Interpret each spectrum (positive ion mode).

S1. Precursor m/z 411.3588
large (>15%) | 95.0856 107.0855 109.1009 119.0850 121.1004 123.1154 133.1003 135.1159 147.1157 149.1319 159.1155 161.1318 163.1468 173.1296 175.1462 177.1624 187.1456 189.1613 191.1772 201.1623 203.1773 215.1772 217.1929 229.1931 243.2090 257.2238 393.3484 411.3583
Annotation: Likely formula C29H46O ([M+H]+, ion C29H47O+). Likely class: Prenol lipids. It comes off at 486 s.
Candidates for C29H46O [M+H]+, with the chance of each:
  CC1(C)CCC2CCC3(C)C(=CCC4C5(C)CCC(=O)C(C)(C)C5CCC43C)C2C1 0.29
  CC1CCC2(C)CCC3(C)C(=CCC4C5(C)CCC(=O)C(C)C5CCC43C)C2C1C 0.03
  none of these 0.68

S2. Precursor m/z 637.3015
large (>15%) | 147.1156 337.0222 393.0860 493.2531 525.1792 552.2672 579.2687 581.2380 582.2428 637.3055
small (<15%) | 95.0844 107.0867 209.1542 295.1114 307.2667 380.3279 393.0364 394.0830 469.1079 526.1638 537.2432 553.2701 581.3550 583.2498 607.2389 619.4889 635.4186 635.4846
Annotation: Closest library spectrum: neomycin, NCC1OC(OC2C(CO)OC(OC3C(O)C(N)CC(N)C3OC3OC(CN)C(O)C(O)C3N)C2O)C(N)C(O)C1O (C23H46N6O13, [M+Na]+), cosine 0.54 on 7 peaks; too weak to name it. Precursor loses C4H8 to 581.2380. By mass alone: 107.0867 C8H11+. It comes off at 488 s.

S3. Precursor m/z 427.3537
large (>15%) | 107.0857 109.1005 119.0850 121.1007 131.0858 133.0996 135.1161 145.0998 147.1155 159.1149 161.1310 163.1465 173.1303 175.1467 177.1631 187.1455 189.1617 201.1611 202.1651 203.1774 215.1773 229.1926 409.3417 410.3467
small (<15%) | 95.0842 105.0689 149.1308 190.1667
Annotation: Composition C29H47O2+; not identified further. It comes off at 489 s.

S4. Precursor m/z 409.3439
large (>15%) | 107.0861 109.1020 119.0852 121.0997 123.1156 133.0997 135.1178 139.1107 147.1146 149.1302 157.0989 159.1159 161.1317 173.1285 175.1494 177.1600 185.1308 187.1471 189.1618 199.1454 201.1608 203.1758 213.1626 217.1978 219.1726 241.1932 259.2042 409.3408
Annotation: Ranked ion formulas (unconfirmed): C24H45N2O3+, score 0.27. By mass alone: 135.1178 C10H15+, 119.0852 C9H11+, 109.1020 C8H13+, 107.0861 C8H11+. It comes off at 490 s.

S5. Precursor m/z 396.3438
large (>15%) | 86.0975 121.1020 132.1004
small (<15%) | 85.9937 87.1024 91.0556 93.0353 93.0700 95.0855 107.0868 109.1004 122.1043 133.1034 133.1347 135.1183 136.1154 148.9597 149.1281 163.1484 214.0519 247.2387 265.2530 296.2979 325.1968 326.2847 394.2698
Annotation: A weak lead: FA 18:1 amide of leucine, C24H45NO3, [M+H]+. It comes off at 499 s.

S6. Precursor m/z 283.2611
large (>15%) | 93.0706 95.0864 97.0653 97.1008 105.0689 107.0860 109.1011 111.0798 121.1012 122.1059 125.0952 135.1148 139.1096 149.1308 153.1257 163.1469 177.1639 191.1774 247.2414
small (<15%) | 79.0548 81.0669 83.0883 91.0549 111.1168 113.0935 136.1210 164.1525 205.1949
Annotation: Likely formula C18H34O2 ([M+H]+, ion C18H35O2+). Likely class: Fatty Acyls. It comes off at 501 s.

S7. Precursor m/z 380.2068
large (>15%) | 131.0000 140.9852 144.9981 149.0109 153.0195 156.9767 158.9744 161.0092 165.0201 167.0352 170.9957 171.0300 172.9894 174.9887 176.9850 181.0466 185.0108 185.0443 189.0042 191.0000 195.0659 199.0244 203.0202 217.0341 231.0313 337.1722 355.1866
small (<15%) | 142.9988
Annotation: Likely metal adduct ion. It comes off at 504 s.

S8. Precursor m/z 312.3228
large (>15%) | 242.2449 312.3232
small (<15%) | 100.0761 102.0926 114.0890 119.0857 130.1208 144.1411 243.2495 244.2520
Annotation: Tentative composition C20H42NO+. This scan alone may not settle the call. It comes off at 511 s.

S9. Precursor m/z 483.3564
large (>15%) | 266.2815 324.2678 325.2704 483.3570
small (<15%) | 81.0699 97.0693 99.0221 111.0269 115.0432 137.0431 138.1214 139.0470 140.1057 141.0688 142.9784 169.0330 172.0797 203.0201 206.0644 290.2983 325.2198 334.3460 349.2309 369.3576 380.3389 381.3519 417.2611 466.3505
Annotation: Likely formula C27H50N2O3S ([M+H]+, ion C27H51N2O3S+). Likely class: Carboxylic acids and derivatives. This scan alone may not settle the call. It comes off at 529 s.

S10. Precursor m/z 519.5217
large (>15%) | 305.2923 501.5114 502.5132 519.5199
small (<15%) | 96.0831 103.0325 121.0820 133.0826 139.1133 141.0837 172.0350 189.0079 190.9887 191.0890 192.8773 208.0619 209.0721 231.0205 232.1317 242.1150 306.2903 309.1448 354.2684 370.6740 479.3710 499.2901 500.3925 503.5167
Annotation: Likely inorganic or metal-containing ion. This scan alone may not settle the call. It comes off at 535 s.

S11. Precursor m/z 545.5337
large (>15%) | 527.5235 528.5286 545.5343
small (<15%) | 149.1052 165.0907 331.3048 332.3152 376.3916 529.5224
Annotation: Likely inorganic or metal-containing ion. It comes off at 537 s.

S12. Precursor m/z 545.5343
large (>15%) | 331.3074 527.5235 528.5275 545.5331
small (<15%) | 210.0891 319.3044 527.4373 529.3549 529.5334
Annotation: Likely inorganic or metal-containing ion. It comes off at 538 s.

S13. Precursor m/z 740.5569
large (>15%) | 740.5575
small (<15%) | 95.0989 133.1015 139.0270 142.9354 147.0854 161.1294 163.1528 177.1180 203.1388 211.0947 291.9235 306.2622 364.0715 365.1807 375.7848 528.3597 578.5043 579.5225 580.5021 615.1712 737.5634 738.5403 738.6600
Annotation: Likely the lipid PC O-34:4 (C42H78NO7P, [M+H]+). This scan alone may not settle the call. It comes off at 561 s.

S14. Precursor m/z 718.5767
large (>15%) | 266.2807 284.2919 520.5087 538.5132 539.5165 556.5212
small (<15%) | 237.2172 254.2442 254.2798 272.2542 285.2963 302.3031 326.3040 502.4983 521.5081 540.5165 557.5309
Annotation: Likely formula C40H79NO9 ([M+H]+, ion C40H80NO9+). This scan alone may not settle the call. It comes off at 562 s.

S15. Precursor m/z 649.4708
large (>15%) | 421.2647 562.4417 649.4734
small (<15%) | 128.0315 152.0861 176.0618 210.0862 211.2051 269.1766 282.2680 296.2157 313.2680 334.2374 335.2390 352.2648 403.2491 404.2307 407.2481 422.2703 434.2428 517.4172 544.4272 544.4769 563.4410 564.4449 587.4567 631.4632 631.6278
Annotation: Likely formula C35H66N2O7 ([M+Na]+, ion C35H66N2NaO7+). Likely class: Carboxylic acids and derivatives. It comes off at 580 s.
Candidates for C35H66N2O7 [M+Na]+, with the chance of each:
  NAGlySer 14:0/16:0, CCCCCCCCCCCCCC(=O)OC(CCCCCCCC)CCCCCCC(=O)NCC(=O)NC(CO)C(=O)O 0.15
  CC(C)CCCCCCCCCCC(=O)OC(CCCCCCCCCCC(C)C)CC(=O)NCC(=O)NC(CO)C(=O)O (in silico) 0.07
  CCCCCCCCCCCCCC(=O)OC(CCCCCCCCCCCCC)CC(=O)NCC(=O)NC(CO)C(=O)O (in silico) 0.05
  none of these 0.73

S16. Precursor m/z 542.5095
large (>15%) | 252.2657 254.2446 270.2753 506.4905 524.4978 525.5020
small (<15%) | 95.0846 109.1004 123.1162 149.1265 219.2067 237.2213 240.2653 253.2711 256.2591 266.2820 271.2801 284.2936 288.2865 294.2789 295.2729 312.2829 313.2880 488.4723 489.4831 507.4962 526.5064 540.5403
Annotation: Composition C33H68NO4+; not identified further. This scan alone may not settle the call. Some main peaks are unassigned, so the spectrum may be mixed. It comes off at 583 s.

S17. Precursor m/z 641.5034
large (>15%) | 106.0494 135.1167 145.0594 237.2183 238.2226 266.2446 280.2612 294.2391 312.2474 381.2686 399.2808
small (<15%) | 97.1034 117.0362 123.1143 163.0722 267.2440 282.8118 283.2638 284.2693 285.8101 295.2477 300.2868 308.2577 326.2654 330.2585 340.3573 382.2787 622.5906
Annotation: Tentative composition C36H69N2O7+. This scan alone may not settle the call. Some main peaks are unassigned, so the spectrum may be mixed. It comes off at 587 s.

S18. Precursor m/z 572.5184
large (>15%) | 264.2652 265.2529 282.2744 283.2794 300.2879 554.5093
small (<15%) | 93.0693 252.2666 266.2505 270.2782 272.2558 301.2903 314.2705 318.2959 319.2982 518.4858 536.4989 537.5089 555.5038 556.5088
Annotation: Composition C34H70NO5+; not identified further. Some main peaks are unassigned, so the spectrum may be mixed. It comes off at 590 s.

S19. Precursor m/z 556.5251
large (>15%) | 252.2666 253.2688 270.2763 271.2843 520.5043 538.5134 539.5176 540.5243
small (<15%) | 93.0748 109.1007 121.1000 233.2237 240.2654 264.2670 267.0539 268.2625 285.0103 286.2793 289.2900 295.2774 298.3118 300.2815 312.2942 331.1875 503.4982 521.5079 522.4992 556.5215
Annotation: Composition C34H70NO4+; not identified further. Likely class: Sphingolipids. It comes off at 594 s.

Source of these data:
Species: Mus musculus
Instrument: impact
Health: healthy
Extract: methanol-water (1:1)
Method: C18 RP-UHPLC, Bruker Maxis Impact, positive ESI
Material: caecum tissue
Data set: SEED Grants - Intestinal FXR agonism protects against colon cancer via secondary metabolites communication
